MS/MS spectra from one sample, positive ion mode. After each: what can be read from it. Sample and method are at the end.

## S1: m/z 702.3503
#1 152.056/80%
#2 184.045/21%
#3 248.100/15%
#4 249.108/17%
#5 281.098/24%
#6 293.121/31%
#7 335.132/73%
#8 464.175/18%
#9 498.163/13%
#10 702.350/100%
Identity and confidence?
Ion C33H53N5NaO8S+, likely [M+Na]+ of C33H53N5O8S; structure open. (p = 0.76). Observed at 5.0 min.

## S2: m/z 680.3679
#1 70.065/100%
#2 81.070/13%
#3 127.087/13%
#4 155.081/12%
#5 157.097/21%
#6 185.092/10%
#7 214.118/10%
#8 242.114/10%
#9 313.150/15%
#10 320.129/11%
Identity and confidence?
Ion C33H54N5O8S+, likely [M+H]+ of C33H53N5O8S; structure open. Another ion of the same compound would help confirm this. (p = 0.71). Observed at 5.0 min.

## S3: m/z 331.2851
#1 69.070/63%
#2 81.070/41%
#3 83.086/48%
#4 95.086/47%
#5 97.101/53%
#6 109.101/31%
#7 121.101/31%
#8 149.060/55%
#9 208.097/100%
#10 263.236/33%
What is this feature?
Ion C19H39O4+, likely [M+H]+ of C19H38O4; structure open. (p = 0.97). Observed at 5.0 min.
Chance of each structure for C19H38O4 [M+H]+: methyl 9,18-dihydroxyoctadecanoate, COC(=O)CCCCCCCC(O)CCCCCCCCCO (0.13) | methyl 10,18-dihydroxyoctadecanoate, COC(=O)CCCCCCCCC(O)CCCCCCCCO (0.13) | methyl 9,10-dihydroxyoctadecanoate, CCCCCCCCC(O)C(O)CCCCCCCC(=O)OC (0.04) | something else (0.70)

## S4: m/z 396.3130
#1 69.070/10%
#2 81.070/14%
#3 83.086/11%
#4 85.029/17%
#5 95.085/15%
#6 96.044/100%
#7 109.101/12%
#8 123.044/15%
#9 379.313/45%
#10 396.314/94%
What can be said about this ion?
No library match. No confident formula. By mass alone: 123.044 C7H7O2+, 109.101 C8H13+, 95.085 C7H11+, 85.029 C4H5O2+, 83.086 C6H11+, 81.070 C6H9+, 69.070 C5H9+. Observed at 5.0 min.

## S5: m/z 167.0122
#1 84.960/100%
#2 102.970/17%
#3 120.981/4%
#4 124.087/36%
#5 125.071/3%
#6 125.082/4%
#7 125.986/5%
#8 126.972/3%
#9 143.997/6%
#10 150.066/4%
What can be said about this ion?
Probably not a sample metabolite as such: calcium adduct ion, CaC5H7N2O2+. (p = 0.89). Observed at 5.0 min.

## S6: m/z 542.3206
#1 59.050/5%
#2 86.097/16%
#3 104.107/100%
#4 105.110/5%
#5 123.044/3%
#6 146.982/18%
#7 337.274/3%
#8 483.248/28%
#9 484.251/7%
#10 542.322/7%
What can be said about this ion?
Ion C26H50NNaO7P+, likely [M+Na]+ of C26H50NO7P; structure open. Class: Glycerophospholipids. (p = 0.96). Observed at 5.1 min.

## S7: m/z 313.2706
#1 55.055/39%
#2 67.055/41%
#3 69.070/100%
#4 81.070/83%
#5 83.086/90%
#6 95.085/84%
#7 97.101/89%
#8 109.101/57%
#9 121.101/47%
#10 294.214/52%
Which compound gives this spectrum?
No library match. No confident formula. By mass alone: 109.101 C8H13+, 97.101 C7H13+, 95.085 C7H11+, 83.086 C6H11+, 81.070 C6H9+, 69.070 C5H9+, 67.055 C5H7+, 55.055 C4H7+. Observed at 5.1 min.

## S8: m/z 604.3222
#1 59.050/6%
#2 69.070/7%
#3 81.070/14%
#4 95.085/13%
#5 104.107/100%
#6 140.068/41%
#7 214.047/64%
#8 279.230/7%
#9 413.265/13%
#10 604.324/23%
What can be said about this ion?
Ion C34H47NNaO7+, likely [M+Na]+ of C34H47NO7; structure open. A better scan would help confirm this. (p = 0.72). Observed at 5.1 min.
Chance of each structure for C34H47NO7 [M+Na]+: CC(CCC(=O)O)C1CCC2C3C(O)CC4CC(OC(=O)CC5C(=O)Nc6ccccc65)CCC4(C)C3CC(O)C12C (in silico) (0.14) | something else (0.86)

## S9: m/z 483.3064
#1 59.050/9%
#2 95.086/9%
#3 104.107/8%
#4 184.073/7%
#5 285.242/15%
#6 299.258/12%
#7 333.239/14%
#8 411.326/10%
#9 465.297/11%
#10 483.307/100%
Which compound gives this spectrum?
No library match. Tentative formulas, best first: C25H43N2O7+ (81% of fragment height). Top candidate: [M+H]+ of C25H42N2O7. Precursor loses H2O to 465.297. By mass alone: 104.107 C5H14NO+, 95.086 C7H11+, 59.050 C3H7O+. Possible markers: 104.107 (choline). Observed at 5.1 min.

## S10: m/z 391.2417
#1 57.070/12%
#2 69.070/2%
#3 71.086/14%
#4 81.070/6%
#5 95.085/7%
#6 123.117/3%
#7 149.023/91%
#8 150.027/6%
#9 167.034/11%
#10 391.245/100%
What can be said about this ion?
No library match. No confident formula. By mass alone: 95.085 C7H11+, 81.070 C6H9+, 71.086 C5H11+, 57.070 C4H9+. Observed at 5.1 min.

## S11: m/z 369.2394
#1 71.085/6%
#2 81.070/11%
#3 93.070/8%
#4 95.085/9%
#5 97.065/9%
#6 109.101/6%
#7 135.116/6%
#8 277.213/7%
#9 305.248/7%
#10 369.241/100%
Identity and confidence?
Ion C19H38KO4+, likely [M+K]+ of C19H38O4; structure open. Another ion of the same compound would help confirm this. (p = 0.78). Observed at 5.1 min.

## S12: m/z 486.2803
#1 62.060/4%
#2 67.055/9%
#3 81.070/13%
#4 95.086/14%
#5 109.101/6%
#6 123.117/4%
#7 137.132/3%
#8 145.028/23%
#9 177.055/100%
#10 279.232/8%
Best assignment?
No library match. Tentative formulas, best first: C21H45NO9P+ (98% of fragment height). By mass alone: 109.101 C8H13+, 95.086 C7H11+, 81.070 C6H9+, 67.055 C5H7+. Observed at 5.1 min.

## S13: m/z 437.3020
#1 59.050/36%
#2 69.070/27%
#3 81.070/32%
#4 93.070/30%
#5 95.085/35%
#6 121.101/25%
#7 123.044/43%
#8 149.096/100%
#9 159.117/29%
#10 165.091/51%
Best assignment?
Ion C27H42NaO3+, likely [M+Na]+ of C27H42O3; structure open. (p = 0.76). Observed at 5.1 min.

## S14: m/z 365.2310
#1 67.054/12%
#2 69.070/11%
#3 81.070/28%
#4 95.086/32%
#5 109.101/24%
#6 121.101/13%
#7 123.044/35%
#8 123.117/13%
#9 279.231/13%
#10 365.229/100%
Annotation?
Best ion formula, uncertain: C19H34NaO5+. Another ion of the same compound would help confirm this. (p = 0.83). Observed at 5.1 min.

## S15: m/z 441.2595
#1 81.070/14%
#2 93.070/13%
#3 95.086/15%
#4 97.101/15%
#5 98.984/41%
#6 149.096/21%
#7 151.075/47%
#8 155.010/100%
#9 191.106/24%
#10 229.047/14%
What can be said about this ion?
Probably LPG O-14:1, C20H41O8P, as [M+H]+. (p = 0.79). Observed at 5.1 min.

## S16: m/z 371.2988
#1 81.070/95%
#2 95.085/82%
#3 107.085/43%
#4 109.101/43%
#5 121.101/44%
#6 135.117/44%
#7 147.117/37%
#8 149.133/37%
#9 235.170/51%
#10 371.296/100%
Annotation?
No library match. No confident formula. By mass alone: 149.133 C11H17+, 147.117 C11H15+, 135.117 C10H15+, 121.101 C9H13+, 109.101 C8H13+, 107.085 C8H11+, 95.085 C7H11+, 81.070 C6H9+. Observed at 5.1 min.

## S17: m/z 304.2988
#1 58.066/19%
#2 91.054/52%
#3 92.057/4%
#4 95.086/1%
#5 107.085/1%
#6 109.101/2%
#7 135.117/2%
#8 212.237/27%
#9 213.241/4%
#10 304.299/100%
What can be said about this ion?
Likely Benzododecinium, CCCCCCCCCCCC[N+](C)(C)Cc1ccccc1 or a close isomer (C21H38N, [M]+). Class: Benzene and substituted derivatives. (p = 0.82). Observed at 5.1 min.
Chance of each structure for C21H38N [M]+: Benzododecinium, CCCCCCCCCCCC[N+](C)(C)Cc1ccccc1 (0.82) | something else (0.18)

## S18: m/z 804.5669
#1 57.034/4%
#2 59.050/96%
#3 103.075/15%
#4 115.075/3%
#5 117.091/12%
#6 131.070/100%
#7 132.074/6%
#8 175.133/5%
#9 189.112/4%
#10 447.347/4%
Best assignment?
Best ion formula, uncertain: C39H82NO15+. (p = 0.69). Observed at 5.1 min.
Chance of each structure for C39H78O15 [M+NH4]+: CC(O)COC(C)COC(C)COC(C)COC(C)COC(C)COC(C)COC(C)COC(C)COC(C)COC(C)COC(C)COC(C)C(=O)O (in silico) (0.11) | CC(O)COC(C)COC(C)COC(C)COC(C)COC(C)COC(C)COC(C)COC(C)COC(C)COC(C)COC(C)COCCC(=O)O (0.06) | something else (0.83)

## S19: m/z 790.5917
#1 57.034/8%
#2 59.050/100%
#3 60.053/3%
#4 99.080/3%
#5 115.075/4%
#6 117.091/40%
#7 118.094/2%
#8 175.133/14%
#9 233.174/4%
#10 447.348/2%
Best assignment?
Likely CC(O)COC(C)COC(C)COC(C)COC(C)COC(C)COC(C)COC(C)COC(C)COC(C)COC(C)COC(C)COC(C)CO (C39H80O14, [M+NH4]+). Class: Organooxygen compounds. (p = 0.77). Observed at 5.1 min.
Chance of each structure for C39H80O14 [M+NH4]+: CC(O)COC(C)COC(C)COC(C)COC(C)COC(C)COC(C)COC(C)COC(C)COC(C)COC(C)COC(C)COC(C)CO (0.77) | something else (0.23)

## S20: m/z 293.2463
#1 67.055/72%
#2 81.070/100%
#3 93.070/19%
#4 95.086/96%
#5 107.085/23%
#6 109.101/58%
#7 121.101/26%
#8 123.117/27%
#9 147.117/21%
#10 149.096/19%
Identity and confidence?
A weak lead: FA 18:3 methyl ester, C19H32O2, [M+H]+. (p = 0.58). Observed at 5.1 min.

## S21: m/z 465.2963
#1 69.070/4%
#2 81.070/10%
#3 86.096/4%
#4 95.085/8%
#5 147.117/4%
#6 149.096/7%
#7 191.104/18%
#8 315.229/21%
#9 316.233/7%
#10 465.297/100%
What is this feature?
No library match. No confident formula. By mass alone: 147.117 C11H15+, 95.085 C7H11+, 86.096 C5H12N+, 81.070 C6H9+, 69.070 C5H9+. Possible markers: 86.096 (leucine or isoleucine immonium). Observed at 5.2 min.

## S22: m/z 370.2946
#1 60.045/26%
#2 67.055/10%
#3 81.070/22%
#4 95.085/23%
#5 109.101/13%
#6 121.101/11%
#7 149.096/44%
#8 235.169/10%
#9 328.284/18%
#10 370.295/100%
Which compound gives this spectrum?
Best ion formula, uncertain: C21H40NO4+. (p = 0.57). Observed at 5.2 min.

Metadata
Organism: Mus musculus
Mass spectrometer: Q Exactive
Sample metadata: material: feces; strain: C57BL/6N; method: C18 UHPLC, Q Exactive, positive mode
Data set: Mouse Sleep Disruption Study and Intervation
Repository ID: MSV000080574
